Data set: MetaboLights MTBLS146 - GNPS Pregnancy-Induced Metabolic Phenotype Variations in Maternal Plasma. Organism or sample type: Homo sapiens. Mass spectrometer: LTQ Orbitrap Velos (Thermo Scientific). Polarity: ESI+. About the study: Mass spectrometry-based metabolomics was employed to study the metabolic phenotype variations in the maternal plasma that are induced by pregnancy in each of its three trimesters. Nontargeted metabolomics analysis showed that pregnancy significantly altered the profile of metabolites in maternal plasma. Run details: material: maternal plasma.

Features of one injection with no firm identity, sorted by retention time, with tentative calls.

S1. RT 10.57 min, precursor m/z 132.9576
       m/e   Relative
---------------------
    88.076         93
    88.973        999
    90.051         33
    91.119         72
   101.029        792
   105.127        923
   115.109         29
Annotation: Reads as inorganic or metal-containing ion. A better scan would help confirm this. (p = 0.77)

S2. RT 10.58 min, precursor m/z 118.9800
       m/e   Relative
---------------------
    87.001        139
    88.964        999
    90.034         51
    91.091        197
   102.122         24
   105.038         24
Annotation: Reads as inorganic or metal-containing ion. A better scan would help confirm this. (p = 0.78)

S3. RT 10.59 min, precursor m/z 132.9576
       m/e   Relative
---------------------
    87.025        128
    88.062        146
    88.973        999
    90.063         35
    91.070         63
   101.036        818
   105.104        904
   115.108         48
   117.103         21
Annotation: Reads as inorganic or metal-containing ion. A better scan would help confirm this. (p = 0.77)

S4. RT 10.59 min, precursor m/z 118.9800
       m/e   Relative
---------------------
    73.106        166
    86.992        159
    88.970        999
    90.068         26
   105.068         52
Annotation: Reads as inorganic or metal-containing ion. A better scan would help confirm this. (p = 0.78)

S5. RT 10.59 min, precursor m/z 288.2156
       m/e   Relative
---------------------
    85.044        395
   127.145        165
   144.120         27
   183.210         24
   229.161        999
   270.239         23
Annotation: Tentative composition C15H30NO4+. A better scan would help confirm this. Much of the strong signal is not assigned to this ion.

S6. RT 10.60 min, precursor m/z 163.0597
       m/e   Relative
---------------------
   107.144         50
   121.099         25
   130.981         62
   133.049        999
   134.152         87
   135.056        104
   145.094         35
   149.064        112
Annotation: Tentative composition C6H11O5+. A better scan would help confirm this. (p = 0.78).
Peak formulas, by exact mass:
  133.049 C5H9O4+

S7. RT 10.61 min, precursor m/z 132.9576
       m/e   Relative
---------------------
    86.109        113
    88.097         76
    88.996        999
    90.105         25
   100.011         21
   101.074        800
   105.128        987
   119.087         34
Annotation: Reads as inorganic or metal-containing ion. A better scan would help confirm this. (p = 0.67)

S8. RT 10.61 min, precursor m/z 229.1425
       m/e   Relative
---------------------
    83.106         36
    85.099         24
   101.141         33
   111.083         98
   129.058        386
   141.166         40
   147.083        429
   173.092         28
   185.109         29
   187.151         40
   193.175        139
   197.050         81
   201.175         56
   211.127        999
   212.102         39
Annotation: Tentative composition C12H21O4+. A better scan would help confirm this. Much of the strong signal is not assigned to this ion.

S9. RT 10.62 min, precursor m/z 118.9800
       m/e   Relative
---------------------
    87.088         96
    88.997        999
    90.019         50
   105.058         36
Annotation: Reads as inorganic or metal-containing ion. A better scan would help confirm this. (p = 0.78)

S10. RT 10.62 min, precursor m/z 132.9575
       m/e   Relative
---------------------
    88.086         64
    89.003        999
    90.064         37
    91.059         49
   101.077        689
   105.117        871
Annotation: Reads as inorganic or metal-containing ion. A better scan would help confirm this. (p = 0.76)

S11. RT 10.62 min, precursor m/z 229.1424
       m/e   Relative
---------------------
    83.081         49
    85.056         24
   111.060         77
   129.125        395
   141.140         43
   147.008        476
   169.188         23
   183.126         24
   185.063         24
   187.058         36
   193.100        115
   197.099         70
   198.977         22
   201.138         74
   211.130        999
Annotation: The ion is C12H21O4+. A better scan would help confirm this.

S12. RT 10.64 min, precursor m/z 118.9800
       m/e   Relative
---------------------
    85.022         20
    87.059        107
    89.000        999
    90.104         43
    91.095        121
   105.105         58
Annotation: Reads as inorganic or metal-containing ion. A better scan would help confirm this. (p = 0.78)

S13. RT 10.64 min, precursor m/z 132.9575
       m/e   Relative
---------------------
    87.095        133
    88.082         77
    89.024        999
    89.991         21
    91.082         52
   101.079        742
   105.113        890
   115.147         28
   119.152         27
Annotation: Reads as inorganic or metal-containing ion. A better scan would help confirm this. (p = 0.74)

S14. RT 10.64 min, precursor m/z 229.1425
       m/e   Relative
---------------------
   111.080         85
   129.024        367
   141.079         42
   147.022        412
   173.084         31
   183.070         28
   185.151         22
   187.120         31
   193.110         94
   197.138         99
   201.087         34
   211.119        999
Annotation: Tentative composition C12H21O4+. A better scan would help confirm this. Much of the strong signal is not assigned to this ion.

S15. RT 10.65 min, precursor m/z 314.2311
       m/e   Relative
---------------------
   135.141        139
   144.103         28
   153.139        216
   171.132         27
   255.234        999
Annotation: Tentative composition C17H32NO4+. A better scan would help confirm this. (p = 0.56).
Peak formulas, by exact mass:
  255.234 C16H31O2+
